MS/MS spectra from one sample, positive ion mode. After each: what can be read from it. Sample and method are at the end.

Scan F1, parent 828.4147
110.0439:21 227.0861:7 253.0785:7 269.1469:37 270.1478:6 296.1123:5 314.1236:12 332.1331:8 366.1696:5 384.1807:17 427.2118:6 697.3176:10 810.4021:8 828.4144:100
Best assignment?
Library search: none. No formula scored well. Precursor loses H2O to 810.4021. Retention 177 s.

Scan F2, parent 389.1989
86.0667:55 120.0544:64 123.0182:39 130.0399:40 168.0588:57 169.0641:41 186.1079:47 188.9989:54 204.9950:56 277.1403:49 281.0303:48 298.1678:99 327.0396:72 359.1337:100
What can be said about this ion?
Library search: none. No formula scored well. Fragments with one fitting formula: 130.0399 C7H4N3+, 123.0182 C5H3N2O2+. Retention 196 s.

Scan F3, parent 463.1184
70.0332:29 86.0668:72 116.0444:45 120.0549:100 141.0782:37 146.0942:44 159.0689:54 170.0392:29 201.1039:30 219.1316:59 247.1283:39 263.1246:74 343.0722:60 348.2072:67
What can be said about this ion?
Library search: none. No formula scored well. Fragments with one fitting formula: 120.0549 C6H6N3+. Retention 180 s.

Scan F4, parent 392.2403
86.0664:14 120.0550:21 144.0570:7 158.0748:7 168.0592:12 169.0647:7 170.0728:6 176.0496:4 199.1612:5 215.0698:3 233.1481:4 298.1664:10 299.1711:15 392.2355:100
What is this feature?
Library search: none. No formula scored well. Fragments with one fitting formula: 120.0550 C6H6N3+. Retention 194 s.

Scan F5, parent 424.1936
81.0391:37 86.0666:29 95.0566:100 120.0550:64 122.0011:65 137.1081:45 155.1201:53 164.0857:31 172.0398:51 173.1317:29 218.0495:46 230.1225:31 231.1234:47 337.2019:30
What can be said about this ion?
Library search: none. No formula scored well. Fragments with one fitting formula: 173.1317 C13H17+, 137.1081 C8H13N2+, 120.0550 C6H6N3+. Retention 181 s.

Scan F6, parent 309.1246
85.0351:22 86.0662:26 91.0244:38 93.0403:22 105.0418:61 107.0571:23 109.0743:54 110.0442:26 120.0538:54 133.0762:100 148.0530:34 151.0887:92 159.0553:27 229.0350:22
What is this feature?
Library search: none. No formula scored well. Fragments with one fitting formula: 133.0762 C8H9N2+. Retention 181 s.

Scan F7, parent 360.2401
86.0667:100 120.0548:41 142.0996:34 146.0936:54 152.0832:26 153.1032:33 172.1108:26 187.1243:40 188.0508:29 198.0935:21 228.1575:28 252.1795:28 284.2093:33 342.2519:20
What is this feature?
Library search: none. No formula scored well. Fragments with one fitting formula: 120.0548 C6H6N3+. Retention 191 s.

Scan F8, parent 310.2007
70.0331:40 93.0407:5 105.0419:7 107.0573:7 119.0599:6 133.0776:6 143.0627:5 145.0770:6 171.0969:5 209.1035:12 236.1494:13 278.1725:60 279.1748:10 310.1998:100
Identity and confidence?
Ion formula probably C17H28NO4+. A better scan would help confirm this. Retention 196 s.

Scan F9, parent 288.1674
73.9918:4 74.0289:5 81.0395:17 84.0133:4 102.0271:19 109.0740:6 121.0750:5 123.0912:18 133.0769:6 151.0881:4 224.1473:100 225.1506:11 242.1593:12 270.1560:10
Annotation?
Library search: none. Formula candidates: C11H22N5O4+ (46% of fragment height). The first would be C11H21N5O4 as [M+H]+. Under C11H22N5O4+: fragments: 270.1560 C11H20N5O3+, 133.0769 C8H9N2+, 123.0912 C7H11N2+. Retention 183 s.

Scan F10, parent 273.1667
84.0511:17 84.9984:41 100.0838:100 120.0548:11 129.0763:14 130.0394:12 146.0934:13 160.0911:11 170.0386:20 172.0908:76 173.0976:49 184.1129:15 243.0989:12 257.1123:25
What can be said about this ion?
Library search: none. No formula scored well. Fragments with one fitting formula: 120.0548 C6H6N3+. Retention 173 s.

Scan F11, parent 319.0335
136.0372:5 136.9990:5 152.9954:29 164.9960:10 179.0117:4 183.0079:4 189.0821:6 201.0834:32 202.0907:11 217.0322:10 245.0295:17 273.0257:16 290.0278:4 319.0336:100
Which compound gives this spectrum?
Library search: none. No formula scored well. Retention 189 s.

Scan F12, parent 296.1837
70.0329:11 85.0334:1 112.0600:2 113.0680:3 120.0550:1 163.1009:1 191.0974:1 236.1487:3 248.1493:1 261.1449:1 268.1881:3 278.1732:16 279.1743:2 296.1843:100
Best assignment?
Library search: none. No formula scored well. Precursor loses H2O to 278.1732, CO to 268.1881. Fragments with one fitting formula: 120.0550 C6H6N3+. Retention 179 s.

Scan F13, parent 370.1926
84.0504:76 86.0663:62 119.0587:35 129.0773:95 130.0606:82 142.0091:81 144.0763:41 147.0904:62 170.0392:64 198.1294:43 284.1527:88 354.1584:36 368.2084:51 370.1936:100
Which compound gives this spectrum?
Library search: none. No formula scored well. Fragments with one fitting formula: 144.0763 C5H10N3O2+. Retention 197 s.

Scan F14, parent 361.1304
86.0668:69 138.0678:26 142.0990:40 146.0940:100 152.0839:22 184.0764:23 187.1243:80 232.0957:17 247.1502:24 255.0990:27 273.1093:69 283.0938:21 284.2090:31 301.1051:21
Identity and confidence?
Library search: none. No formula scored well. Retention 189 s.

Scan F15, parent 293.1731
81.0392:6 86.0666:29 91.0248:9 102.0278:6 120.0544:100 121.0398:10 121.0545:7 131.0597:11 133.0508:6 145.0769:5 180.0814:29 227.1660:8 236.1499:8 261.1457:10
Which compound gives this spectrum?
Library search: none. No formula scored well. Precursor loses CH4O to 261.1457. Fragments with one fitting formula: 131.0597 C8H7N2+. Retention 188 s.

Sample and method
Species: Suillus umbonatus
Instrument: impact HD
Sample: setting: wild collected, mushroom festival, rural; material: mushroom fruiting body tissue; extract: methanol
Data set: Mount Pisgah Mushrooms 2019 Samples
